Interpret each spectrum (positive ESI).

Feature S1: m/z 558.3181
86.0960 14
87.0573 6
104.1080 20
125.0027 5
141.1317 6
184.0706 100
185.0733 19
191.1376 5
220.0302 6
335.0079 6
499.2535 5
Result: Best ion formula, uncertain: C26H50NNaO8P+. Another ion of the same compound would help confirm this. RT 6.0 min.
Peak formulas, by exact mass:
86.0960 C5H12N+

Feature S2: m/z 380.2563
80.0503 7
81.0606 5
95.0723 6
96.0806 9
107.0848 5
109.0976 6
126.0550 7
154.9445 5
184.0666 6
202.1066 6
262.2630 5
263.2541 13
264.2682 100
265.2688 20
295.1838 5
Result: The ion is C18H39NO5P+. RT 6.0 min.

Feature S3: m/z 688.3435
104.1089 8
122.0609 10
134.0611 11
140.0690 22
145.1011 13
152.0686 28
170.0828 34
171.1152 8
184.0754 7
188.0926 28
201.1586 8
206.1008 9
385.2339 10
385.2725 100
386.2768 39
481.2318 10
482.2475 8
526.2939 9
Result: Fragments with one fitting formula: 145.1011 C11H13+. No formula scored well. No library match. RT 6.2 min.

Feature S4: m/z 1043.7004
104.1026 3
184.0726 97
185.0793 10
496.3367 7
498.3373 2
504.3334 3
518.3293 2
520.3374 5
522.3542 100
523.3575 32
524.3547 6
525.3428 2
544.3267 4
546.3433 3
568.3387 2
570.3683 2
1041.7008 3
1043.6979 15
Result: The ion is C52H105N2O14P2+. Much of the strong signal is not assigned to this ion. RT 6.7 min.

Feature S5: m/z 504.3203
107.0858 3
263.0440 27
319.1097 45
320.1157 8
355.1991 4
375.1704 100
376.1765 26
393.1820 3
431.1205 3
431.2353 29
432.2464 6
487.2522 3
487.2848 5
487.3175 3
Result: Best ion formula, uncertain: C29H47NO4P+. RT 8.2 min.
Peak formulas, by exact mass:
319.1097 C17H20O4P+
375.1704 C21H28O4P+
431.2353 C25H36O4P+
Ranked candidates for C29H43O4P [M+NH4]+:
CC(C)(C)c1cc2c(c(C(C)(C)C)c1)OP(=O)(O)Oc1c(cc(C(C)(C)C)cc1C(C)(C)C)C2: 45%
none of these: 55%

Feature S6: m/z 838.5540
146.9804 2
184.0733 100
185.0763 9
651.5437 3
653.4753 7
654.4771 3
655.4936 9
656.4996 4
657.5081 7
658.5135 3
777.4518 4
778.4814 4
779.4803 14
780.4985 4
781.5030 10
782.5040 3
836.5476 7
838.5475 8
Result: Best ion formula, uncertain: C46H81NO10P+. Likely class: Glycerophospholipids. RT 8.3 min.
Peak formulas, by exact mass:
781.5030 C43H74O10P+

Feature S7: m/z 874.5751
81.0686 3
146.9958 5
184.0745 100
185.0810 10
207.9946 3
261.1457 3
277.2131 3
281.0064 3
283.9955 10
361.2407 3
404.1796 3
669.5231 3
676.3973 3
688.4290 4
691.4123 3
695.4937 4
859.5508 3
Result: Best ion formula, uncertain: C46H85NO12P+. RT 8.8 min.
Peak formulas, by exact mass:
185.0810 C9H13O4+
283.9955 C10H7NO7P+

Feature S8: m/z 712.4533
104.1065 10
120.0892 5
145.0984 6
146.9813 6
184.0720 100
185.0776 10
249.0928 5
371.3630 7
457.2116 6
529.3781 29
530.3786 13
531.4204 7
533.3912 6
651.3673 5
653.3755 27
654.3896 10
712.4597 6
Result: Best ion formula, uncertain: C38H67NO9P+. RT 8.8 min.
Peak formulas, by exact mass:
104.1065 C5H14NO+
529.3781 C33H54O3P+
531.4204 C37H55O2+
654.3896 C35H59O9P+•
712.4597 precursor

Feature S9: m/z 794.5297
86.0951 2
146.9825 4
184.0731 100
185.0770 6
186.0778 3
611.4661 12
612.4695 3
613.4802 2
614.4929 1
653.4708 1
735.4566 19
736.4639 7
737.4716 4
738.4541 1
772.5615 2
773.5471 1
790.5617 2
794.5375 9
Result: Best ion formula, uncertain: C42H78NNaO9P+. Another ion of the same compound would help confirm this. RT 9.4 min.
Peak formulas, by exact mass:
735.4566 C39H69NaO9P+
794.5375 precursor

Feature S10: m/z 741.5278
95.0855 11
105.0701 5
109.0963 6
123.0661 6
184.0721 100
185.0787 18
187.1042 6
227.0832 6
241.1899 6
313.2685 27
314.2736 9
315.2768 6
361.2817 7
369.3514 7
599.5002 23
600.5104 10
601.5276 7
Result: Best ion formula, uncertain: C41H75NO8P+. What was isolated is the M+1 isotope of that ion. RT 9.6 min.

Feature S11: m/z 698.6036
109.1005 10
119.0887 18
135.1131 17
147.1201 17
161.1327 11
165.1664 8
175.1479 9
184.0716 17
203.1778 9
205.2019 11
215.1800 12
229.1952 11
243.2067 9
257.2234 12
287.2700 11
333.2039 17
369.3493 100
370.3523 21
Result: Fragments with one fitting formula: 161.1327 C12H17+, 109.1005 C8H13+. No formula scored well. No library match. RT 10.2 min.

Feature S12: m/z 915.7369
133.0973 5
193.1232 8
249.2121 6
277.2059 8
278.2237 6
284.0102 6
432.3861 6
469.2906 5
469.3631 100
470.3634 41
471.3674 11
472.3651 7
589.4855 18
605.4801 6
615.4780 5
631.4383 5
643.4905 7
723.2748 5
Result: Best ion formula, uncertain: C58H100NaO6+. Another ion of the same compound would help confirm this. RT 10.4 min.
Peak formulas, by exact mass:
193.1232 C12H17O2+
469.3631 C29H50NaO3+
605.4801 C37H65O6+

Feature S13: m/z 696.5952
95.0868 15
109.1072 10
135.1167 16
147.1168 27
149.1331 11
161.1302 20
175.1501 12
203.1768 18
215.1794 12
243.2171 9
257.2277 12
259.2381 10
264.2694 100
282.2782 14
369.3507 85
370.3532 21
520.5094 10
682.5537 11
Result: Fragments with one fitting formula: 149.1331 C11H17+, 147.1168 C11H15+, 135.1167 C10H15+. No formula scored well. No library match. RT 10.6 min.

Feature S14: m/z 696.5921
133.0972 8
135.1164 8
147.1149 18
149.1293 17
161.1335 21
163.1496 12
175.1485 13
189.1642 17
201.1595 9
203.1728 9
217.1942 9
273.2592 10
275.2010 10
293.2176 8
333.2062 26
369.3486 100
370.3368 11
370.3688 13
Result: Best ion formula, uncertain: C45H78NO4+. RT 11.5 min.

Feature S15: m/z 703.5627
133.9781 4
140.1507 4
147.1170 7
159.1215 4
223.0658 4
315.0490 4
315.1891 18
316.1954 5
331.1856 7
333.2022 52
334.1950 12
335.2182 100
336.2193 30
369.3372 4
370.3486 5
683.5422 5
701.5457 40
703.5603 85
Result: C45H76NaO4+; most likely C45H76O4 as [M+Na]+. No structure assigned. This scan alone may not settle the call. RT 12.3 min.
Peak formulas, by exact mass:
147.1170 C11H15+
333.2022 C18H30NaO4+
335.2182 C18H32NaO4+
369.3372 C23H45O3+
703.5603 precursor

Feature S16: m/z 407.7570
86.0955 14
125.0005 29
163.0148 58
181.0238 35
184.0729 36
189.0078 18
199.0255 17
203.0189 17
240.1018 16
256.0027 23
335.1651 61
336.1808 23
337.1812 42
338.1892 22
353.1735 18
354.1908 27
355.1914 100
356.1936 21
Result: Fragments with one fitting formula: 86.0955 C5H12N+. No formula scored well. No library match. RT 13.4 min.

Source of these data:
Species: Mus musculus
Instrument: maXis
Sample metadata: background: antibiotic treated (ampicillin, vancomycin, neomycin, metronidazole); health: healthy; material: blood; extract: methanol-water (7:3); method: C18 reverse phase, ESI positive, maXis Impact HD; treatment: gavage of Taurocholic acid
Study: Antibiotic Mice All Tissue
